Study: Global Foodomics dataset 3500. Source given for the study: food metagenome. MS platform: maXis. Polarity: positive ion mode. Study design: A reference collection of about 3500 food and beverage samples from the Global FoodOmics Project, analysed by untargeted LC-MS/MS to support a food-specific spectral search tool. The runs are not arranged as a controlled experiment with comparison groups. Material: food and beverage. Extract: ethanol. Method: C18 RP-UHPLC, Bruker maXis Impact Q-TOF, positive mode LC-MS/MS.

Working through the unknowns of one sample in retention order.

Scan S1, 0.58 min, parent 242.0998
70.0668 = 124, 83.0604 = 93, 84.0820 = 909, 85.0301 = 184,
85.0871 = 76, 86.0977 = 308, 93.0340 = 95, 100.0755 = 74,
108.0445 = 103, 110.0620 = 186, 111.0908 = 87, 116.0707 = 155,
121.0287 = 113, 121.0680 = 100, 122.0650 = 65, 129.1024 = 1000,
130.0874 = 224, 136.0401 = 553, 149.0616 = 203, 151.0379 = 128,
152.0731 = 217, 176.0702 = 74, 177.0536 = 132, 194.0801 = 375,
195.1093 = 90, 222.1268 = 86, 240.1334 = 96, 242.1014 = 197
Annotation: Composition C9H17NNaO5+; not identified further. This ion alone may not settle the call. (p = 0.98).
Assigned peaks: 242.1014 C9H17NNaO5+ (precursor); 194.0801 C8H13NNaO3+ (CH4O2 lost); 151.0379 C6H8NaO3+ (C3H9NO2 lost); 136.0401 C7H6NO2+; 130.0874 C6H12NO2+; 121.0287 C7H5O2+; 116.0707 C5H10NO2+; 108.0445 C6H6NO+; 100.0755 C5H10NO+; 93.0340 C6H5O+; 84.0820 C5H10N+

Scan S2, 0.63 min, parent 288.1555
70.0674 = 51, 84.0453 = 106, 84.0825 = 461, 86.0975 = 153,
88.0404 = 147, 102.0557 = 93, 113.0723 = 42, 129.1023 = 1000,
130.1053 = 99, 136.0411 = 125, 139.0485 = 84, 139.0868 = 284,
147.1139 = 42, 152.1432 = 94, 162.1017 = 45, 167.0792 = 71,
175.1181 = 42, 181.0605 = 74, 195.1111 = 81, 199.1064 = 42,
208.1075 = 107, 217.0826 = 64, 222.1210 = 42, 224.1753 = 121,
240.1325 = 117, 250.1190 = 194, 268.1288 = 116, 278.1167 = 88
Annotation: Tentative composition C12H22N3O5+. (p = 0.69).
Assigned peaks: 217.0826 C8H13N2O5+ (C4H9N lost); 152.1432 C10H18N+; 147.1139 C6H15N2O2+; 139.0868 C7H11N2O+; 102.0557 C4H8NO2+; 88.0404 C3H6NO2+; 86.0975 C5H12N+; 84.0453 C4H6NO+

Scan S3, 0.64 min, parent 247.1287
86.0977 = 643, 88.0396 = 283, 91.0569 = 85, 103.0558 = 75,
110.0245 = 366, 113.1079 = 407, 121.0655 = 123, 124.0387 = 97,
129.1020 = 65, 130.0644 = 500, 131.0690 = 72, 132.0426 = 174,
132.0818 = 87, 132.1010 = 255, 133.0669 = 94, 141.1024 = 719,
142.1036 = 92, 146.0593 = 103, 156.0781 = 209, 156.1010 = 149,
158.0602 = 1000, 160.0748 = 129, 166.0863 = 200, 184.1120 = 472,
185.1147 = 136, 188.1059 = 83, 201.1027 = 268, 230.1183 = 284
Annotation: [M+H]+ of C10H18N2O5; a weak lead is aspartylleucine, CC(C)CC(NC(=O)C(N)CC(=O)O)C(=O)O or something close to it. Likely class: Carboxylic acids and derivatives. This scan alone may not settle the call. (p = 0.61).
Candidates for C10H18N2O5 [M+H]+, with the chance of each: aspartylleucine, CC(C)CC(NC(=O)C(N)CC(=O)O)C(=O)O: 61%; Asp-Ile, CCC(C)C(NC(=O)C(N)CC(=O)O)C(=O)O: 7%; something else: 32%
Assigned peaks: 166.0863 C9H12NO2+ (CH7NO3 lost); 158.0602 C10H8NO+ (H11NO4 lost); 141.1024 C7H13N2O+; 132.0818 C9H10N+; 124.0387 C6H6NO2+; 121.0655 C8H9O+; 113.1079 C6H13N2+; 110.0245 C5H4NO2+; 88.0396 C3H6NO2+

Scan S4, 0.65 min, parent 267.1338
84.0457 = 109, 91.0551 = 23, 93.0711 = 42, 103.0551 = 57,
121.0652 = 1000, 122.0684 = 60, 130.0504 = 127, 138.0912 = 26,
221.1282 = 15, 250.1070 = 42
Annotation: [M+H]+ of C13H18N2O4, probably gamma-glutamyltyramine, NC(CCC(=O)NCCc1ccc(O)cc1)C(=O)O. Likely class: Carboxylic acids and derivatives. (p = 0.71).
Candidates for C13H18N2O4 [M+H]+, with the chance of each: gamma-glutamyltyramine, NC(CCC(=O)NCCc1ccc(O)cc1)C(=O)O: 71%; NC(=O)CCC(NCCc1ccc(O)cc1)C(=O)O: 3%; something else: 26%
Assigned peaks: 250.1070 C13H16NO4+ (NH3 lost); 130.0504 C5H8NO3+ from *C(=O)CCC(N)C(=O)O; 121.0652 C8H9O+ from *CCc1ccc(O)cc1; 103.0551 C8H7+; 93.0711 C7H9+

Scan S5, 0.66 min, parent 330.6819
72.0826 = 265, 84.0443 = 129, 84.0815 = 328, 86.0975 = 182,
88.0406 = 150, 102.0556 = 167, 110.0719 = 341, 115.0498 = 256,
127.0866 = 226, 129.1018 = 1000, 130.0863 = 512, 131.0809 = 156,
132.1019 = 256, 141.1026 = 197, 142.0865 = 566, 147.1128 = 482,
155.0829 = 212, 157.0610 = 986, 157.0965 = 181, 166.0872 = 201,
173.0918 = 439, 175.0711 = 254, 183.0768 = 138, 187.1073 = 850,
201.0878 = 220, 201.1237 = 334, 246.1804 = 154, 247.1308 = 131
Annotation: Low-mass fragments fit 127.0866 C6H11N2O+, 102.0556 C4H8NO2+, 84.0815 C5H10N+, 84.0443 C4H6NO+. Formula: undetermined. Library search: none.

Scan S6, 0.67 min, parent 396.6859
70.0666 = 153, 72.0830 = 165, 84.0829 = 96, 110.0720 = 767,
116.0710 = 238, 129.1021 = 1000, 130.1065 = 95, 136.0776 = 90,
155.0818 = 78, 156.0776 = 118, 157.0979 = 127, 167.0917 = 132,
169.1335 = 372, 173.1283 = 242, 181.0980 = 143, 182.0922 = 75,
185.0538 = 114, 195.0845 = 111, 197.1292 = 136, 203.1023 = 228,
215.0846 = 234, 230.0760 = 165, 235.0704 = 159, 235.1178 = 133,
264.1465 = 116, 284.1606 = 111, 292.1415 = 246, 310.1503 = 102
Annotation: Low-mass fragments fit 157.0979 C7H13N2O2+, 155.0818 C7H11N2O2+, 116.0710 C5H10NO2+. Formula: undetermined. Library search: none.

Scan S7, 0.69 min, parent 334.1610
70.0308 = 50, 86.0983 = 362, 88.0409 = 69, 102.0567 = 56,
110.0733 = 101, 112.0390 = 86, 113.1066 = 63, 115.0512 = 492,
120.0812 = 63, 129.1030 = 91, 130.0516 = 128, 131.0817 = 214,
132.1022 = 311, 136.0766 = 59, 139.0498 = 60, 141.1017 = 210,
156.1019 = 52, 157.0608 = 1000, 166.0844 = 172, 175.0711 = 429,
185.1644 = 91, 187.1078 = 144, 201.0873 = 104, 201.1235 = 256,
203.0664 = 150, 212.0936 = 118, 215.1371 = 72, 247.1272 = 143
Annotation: Likely formula C13H23N3O7 ([M+H]+, ion C13H24N3O7+). (p = 0.99).
Candidates for C13H23N3O7 [M+H]+, with the chance of each: Ser-Asp-Leu, CC(C)CC(NC(=O)C(CC(=O)O)NC(=O)C(N)CO)C(=O)O: 8%; Ser-Asp-Ile, CCC(C)C(NC(=O)C(CC(=O)O)NC(=O)C(N)CO)C(=O)O: 4%; something else: 88%
Assigned peaks: 203.0664 C7H11N2O5+; 201.1235 C9H17N2O3+; 201.0873 C8H13N2O4+; 187.1078 C8H15N2O3+; 185.1644 C10H21N2O+; 175.0711 C6H11N2O4+; 157.0608 C6H9N2O3+; 156.1019 C8H14NO2+; 141.1017 C7H13N2O+; 139.0498 C6H7N2O2+; 136.0766 C8H10NO+; 132.1022 C6H14NO2+; 131.0817 C5H11N2O2+; 120.0812 C8H10N+; 115.0512 C4H7N2O2+; 113.1066 C6H13N2+; 112.0390 C5H6NO2+

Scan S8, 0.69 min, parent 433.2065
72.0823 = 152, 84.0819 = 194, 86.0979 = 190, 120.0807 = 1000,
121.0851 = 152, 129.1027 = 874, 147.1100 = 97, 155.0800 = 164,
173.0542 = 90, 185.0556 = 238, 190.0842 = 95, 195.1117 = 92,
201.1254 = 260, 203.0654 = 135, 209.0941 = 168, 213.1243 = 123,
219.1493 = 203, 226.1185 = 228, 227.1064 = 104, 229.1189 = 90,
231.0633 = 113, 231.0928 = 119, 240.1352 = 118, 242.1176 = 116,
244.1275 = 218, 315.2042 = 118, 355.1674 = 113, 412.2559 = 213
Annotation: Low-mass fragments fit 120.0807 C8H10N+. Formula: undetermined. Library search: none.

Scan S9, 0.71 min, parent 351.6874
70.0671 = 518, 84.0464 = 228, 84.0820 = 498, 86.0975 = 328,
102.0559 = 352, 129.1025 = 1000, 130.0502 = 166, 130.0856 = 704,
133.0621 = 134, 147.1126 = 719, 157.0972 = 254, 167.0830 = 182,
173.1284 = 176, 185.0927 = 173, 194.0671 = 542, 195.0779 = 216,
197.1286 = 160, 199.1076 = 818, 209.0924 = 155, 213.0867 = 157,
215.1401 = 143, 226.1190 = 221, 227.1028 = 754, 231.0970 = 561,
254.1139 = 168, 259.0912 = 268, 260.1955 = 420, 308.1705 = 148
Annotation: Low-mass fragments fit 147.1126 C6H15N2O2+, 130.0502 C5H8NO3+. Formula: undetermined. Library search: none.

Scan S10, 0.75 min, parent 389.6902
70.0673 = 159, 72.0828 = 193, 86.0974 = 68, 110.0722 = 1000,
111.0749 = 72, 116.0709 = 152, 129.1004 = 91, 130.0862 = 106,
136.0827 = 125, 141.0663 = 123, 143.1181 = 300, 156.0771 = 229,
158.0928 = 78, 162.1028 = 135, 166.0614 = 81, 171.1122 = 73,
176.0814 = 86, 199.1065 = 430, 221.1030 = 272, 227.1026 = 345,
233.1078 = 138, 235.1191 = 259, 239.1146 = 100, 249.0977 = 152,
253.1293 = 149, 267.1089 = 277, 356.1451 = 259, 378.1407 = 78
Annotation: Low-mass fragments fit 162.1028 C9H12N3+, 158.0928 C6H12N3O2+, 156.0771 C6H10N3O2+, 143.1181 C7H15N2O+, 141.0663 C6H9N2O2+, 116.0709 C5H10NO2+. Formula: undetermined. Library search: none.

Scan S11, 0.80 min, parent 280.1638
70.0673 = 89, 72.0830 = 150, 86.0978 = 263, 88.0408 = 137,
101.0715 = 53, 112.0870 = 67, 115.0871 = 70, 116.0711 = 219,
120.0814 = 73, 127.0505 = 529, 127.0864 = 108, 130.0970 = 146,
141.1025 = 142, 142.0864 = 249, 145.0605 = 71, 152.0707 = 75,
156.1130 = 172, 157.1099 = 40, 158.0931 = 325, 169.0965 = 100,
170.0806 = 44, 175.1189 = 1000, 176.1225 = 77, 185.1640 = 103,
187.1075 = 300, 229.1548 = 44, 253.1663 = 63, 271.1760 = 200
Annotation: Low-mass fragments fit 156.1130 C7H14N3O+, 145.0605 C5H9N2O3+, 142.0864 C7H12NO2+, 141.1025 C7H13N2O+, 127.0505 C5H7N2O2+, 116.0711 C5H10NO2+, 115.0871 C5H11N2O+, 112.0870 C5H10N3+, 101.0715 C4H9N2O+. Formula: undetermined. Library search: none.

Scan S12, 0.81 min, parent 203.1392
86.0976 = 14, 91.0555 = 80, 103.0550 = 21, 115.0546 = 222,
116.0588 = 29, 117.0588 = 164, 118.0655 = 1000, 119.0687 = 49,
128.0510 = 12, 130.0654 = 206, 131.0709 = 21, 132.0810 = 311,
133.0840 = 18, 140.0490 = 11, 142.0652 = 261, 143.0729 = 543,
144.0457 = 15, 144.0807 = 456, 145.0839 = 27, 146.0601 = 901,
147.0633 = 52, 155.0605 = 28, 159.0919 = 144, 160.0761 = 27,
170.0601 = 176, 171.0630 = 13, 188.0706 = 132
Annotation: [M+H]+ of C9H18N2O3; a weak lead is Ala-Leu, CC(C)CC(NC(=O)C(C)N)C(=O)O or something close to it. Much of the strong signal is not assigned to this ion.

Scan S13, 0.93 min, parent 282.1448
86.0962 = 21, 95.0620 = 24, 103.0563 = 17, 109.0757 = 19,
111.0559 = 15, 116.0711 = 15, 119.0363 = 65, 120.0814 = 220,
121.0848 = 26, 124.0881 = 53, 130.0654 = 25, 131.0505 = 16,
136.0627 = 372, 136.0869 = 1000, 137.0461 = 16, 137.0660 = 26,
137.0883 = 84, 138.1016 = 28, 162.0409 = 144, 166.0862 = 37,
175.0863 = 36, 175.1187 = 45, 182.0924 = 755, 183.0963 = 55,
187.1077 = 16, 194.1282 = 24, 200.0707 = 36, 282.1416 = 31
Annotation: Losses from the precursor: C6H10O4 to 136.0869. Low-mass fragments fit 136.0869 C7H10N3+, 120.0814 C8H10N+. Formula: undetermined. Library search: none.

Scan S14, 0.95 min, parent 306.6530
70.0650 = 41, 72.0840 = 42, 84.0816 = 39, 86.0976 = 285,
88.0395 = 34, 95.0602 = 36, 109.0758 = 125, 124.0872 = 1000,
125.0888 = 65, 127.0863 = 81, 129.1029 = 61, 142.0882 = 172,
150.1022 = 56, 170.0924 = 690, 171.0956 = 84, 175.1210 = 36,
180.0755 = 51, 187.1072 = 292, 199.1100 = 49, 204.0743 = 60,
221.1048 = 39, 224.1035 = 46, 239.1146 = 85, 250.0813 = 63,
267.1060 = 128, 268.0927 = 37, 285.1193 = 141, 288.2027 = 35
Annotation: Formula: undetermined. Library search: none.

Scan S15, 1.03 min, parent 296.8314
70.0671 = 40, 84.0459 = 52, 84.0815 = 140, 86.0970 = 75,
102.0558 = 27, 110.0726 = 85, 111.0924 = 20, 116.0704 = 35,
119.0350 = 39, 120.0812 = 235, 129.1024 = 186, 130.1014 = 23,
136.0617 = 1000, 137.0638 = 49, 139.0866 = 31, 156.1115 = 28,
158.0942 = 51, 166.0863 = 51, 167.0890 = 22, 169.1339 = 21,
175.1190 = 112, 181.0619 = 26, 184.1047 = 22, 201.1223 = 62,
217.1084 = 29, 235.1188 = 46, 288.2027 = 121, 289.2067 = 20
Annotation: Low-mass fragments fit 86.0970 C5H12N+, 84.0815 C5H10N+. Formula: undetermined. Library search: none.
